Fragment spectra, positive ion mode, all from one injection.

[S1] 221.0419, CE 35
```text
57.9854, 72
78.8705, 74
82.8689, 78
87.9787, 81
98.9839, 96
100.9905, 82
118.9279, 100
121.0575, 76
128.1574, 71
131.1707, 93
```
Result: Reads as inorganic or metal-containing ion. RT 12.3 min.

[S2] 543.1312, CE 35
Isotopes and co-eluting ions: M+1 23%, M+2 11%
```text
381.0785, 100 = C15H18NaO10+
382.0822, 9
```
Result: Ion formula probably C21H28NaO15+. RT 12.4 min.

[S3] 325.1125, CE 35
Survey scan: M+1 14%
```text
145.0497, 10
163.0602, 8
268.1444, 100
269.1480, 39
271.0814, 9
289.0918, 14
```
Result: Ion formula probably C12H21O10+. This spectrum alone may not be enough to confirm it. Much of the strong signal is not assigned to this ion. RT 12.8 min.

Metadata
Listed for the study as a whole: Petroselinum crispum, blank sample
Mass spectrometer: LTQ-FT (Thermo Fisher Scientific)
Sample: treatment: cultivation shelf grown; cultivar: Paramount; organism: Petroselinum crispum; tissue: shoot
Project: LC-MS analysis of parsley
Repository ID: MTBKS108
